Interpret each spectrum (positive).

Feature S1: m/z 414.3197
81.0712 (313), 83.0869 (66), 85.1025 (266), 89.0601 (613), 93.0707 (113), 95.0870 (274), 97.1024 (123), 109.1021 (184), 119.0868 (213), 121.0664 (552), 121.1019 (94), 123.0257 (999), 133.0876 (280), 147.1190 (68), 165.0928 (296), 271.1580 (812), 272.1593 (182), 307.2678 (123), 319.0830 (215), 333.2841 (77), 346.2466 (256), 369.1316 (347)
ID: Best ion formula, uncertain: C23H44NO5+. A better scan would help confirm this. Some main peaks are unassigned, so the spectrum may be mixed. It comes off at 5.5 min.

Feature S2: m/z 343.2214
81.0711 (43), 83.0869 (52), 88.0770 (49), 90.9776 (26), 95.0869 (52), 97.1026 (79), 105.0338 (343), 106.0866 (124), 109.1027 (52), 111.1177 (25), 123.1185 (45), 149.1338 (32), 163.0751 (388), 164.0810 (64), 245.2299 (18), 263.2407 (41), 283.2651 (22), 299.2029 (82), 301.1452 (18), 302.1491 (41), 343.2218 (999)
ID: Best ion formula, uncertain: C17H31N2O5+. A better scan would help confirm this. It comes off at 5.5 min.
Annotated peaks: 343.2218 C17H31N2O5+ precursor; 163.0751 C10H11O2+; 149.1338 C11H17+; 111.1177 C8H15+; 106.0866 C4H12NO2+; 105.0338 C7H5O+

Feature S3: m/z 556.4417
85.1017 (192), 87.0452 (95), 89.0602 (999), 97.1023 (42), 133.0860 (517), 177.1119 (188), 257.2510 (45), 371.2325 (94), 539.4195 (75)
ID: [M+NH4]+ of C28H58O9; a weak lead is Octaethylene glycol monododecyl ether, CCCCCCCCCCCCOCCOCCOCCOCCOCCOCCOCCOCCO or something close to it. Likely class: Organooxygen compounds. It comes off at 5.5 min.
Annotated peaks: 177.1119 C8H17O4+; 133.0860 C6H13O3+; 97.1023 C7H13+; 89.0602 C4H9O2+; 87.0452 C4H7O2+; 85.1017 C6H13+
Ranked candidates for C28H58O9 [M+NH4]+: Octaethylene glycol monododecyl ether, CCCCCCCCCCCCOCCOCCOCCOCCOCCOCCOCCOCCO, p=0.57; none of these, p=0.43

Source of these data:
Instrument: Orbitrap (Q-Exactive)
Study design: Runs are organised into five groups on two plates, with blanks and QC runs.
Run details: run type: blank
